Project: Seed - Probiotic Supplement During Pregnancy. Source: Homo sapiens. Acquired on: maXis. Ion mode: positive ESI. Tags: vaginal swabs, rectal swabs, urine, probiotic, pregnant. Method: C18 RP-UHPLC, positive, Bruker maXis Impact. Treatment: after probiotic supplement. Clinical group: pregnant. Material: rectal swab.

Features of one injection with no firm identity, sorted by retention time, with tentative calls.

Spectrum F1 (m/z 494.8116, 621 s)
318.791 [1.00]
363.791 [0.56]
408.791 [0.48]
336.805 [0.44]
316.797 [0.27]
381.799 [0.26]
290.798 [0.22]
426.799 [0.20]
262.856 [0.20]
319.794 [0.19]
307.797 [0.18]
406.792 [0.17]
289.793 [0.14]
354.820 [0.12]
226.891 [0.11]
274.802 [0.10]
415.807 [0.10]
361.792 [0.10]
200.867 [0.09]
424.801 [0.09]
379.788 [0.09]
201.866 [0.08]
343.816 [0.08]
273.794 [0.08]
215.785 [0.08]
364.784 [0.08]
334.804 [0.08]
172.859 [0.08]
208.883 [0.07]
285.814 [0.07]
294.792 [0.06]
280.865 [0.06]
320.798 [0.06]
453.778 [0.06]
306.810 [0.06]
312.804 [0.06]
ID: Likely inorganic or metal-containing ion. Confidence 0.80.

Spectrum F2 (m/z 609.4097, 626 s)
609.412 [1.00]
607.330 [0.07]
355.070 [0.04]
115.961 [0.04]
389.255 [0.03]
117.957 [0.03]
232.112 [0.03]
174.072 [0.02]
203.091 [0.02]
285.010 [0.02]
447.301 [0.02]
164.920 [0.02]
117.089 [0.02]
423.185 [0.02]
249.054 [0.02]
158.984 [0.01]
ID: Likely siloxane background ion. A better scan would help confirm this. Confidence 0.90.

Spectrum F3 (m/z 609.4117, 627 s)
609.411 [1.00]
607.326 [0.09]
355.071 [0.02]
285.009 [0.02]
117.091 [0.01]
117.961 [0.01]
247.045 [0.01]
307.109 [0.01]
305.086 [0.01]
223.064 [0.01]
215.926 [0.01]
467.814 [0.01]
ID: Likely siloxane background ion. A better scan would help confirm this. Confidence 0.93.

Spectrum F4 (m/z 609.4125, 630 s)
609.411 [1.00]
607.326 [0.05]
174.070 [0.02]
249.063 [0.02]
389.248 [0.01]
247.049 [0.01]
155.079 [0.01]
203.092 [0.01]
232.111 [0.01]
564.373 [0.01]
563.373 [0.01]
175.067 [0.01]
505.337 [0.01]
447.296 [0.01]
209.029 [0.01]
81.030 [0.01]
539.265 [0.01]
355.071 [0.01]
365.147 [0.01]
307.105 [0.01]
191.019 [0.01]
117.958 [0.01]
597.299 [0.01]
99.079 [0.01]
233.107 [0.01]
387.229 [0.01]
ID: Likely siloxane background ion. A better scan would help confirm this. Confidence 0.93.

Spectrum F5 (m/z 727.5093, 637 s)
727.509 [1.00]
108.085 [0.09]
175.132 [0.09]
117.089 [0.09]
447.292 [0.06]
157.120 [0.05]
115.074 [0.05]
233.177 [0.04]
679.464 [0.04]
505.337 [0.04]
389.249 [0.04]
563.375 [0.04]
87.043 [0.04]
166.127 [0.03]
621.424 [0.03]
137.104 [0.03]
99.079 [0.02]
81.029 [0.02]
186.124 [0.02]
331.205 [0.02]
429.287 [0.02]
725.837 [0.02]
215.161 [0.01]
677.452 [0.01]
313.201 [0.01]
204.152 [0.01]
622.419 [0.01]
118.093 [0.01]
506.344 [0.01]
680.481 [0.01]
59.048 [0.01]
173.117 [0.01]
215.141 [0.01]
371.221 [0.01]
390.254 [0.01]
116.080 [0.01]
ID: Low-mass fragments fit 87.043 C4H7O2+, 59.048 C3H7O+.

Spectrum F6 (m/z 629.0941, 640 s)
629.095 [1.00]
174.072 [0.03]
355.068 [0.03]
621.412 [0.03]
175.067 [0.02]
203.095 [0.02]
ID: Tentative composition C28H21Cl2F6N4O2+. Confidence 0.51.

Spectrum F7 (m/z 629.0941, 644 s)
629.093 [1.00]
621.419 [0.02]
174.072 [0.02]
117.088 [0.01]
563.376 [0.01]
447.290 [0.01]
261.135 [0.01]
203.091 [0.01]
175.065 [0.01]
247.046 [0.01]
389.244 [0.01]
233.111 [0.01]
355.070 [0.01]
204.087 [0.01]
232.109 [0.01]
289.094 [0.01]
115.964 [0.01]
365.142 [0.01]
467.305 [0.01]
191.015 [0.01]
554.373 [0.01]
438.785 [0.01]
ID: Likely siloxane background ion. A better scan would help confirm this. Confidence 0.92.

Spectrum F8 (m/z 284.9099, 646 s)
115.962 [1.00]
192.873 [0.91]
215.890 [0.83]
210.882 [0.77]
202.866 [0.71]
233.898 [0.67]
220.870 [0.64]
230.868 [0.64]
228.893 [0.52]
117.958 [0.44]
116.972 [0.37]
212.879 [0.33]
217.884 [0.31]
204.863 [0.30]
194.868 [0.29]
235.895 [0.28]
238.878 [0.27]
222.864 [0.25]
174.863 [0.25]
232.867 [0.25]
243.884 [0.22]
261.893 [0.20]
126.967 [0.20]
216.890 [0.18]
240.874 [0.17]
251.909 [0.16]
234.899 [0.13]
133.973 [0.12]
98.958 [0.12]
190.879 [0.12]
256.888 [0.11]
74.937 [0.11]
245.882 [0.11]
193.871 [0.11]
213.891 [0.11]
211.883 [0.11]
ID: Likely inorganic or metal-containing ion. Confidence 0.80.

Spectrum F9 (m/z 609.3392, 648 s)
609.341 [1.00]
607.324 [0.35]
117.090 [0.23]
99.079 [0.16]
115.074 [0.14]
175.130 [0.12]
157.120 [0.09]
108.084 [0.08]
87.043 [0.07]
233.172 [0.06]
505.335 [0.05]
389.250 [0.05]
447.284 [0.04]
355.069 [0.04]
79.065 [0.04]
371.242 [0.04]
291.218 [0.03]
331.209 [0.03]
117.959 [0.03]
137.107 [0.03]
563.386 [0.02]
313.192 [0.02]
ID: Neutral losses: C6H10O5 to 447.284. Low-mass fragments fit 87.043 C4H7O2+.

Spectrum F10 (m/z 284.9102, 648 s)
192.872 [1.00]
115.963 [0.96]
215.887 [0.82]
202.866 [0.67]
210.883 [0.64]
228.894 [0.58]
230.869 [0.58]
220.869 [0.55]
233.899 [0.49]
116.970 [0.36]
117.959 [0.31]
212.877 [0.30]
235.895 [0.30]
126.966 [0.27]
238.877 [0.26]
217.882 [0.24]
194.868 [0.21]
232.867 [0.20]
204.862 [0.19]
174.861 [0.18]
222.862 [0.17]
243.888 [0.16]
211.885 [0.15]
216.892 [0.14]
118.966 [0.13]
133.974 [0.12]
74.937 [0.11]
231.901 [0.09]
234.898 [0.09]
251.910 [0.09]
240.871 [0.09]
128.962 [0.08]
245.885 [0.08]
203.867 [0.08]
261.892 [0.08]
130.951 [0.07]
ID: Likely inorganic or metal-containing ion. Confidence 0.80.

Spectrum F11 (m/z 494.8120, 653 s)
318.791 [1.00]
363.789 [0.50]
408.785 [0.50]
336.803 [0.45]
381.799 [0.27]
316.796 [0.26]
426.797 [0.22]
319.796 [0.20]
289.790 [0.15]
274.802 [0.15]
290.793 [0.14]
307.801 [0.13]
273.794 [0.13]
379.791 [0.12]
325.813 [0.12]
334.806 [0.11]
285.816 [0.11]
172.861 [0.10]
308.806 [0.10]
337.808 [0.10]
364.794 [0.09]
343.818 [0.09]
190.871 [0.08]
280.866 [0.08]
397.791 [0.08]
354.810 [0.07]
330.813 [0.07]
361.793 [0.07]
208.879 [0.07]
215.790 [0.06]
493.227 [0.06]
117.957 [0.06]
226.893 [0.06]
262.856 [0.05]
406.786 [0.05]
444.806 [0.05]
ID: Likely inorganic or metal-containing ion. Confidence 0.80.

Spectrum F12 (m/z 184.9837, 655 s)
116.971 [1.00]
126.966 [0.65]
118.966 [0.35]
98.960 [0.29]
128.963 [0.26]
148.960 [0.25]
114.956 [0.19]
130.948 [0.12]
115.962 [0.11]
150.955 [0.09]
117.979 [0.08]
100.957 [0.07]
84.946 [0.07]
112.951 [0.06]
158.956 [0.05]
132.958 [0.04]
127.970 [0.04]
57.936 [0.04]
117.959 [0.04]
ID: Likely inorganic or metal-containing ion. Confidence 0.80.

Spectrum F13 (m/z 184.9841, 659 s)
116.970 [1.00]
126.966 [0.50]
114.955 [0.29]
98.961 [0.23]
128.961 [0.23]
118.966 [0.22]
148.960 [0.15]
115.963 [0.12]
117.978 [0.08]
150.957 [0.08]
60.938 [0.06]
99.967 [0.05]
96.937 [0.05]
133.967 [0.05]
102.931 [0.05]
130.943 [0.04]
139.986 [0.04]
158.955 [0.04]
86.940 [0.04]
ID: Likely inorganic or metal-containing ion. Confidence 0.80.

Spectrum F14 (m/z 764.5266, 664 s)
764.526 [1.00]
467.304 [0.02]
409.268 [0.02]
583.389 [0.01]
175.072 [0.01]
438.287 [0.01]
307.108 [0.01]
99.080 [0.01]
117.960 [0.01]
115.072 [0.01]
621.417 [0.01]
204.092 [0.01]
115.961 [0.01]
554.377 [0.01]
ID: Tentative composition C43H75NO8P+. A better scan would help confirm this.

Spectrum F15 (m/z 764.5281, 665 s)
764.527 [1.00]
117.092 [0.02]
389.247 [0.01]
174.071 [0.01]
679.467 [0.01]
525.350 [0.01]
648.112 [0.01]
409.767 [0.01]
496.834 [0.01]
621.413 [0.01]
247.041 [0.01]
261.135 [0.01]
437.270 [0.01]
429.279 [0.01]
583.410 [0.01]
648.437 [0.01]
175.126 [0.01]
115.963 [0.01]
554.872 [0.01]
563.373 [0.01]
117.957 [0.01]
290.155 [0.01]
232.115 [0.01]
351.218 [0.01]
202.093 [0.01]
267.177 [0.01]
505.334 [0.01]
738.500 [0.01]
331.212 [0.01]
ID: Tentative composition C43H75NO8P+.
Peaks:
764.527 C43H75NO8P+ precursor
738.500 C41H73NO8P+
679.467 C39H68O7P+
648.437 C37H63NO6P+
563.373 C29H56O8P+
525.350 C26H54O8P+
505.334 C26H50O7P+
429.279 C23H42O5P+
351.218 C20H31O5+
267.177 C19H23O+
232.115 C17H14N+
117.092 C6H13O2+

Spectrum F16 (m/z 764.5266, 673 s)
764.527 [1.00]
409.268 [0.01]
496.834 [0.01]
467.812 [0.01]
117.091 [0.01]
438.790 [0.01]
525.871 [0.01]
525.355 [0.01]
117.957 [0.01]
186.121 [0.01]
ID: Tentative composition C43H75NO8P+. A better scan would help confirm this.
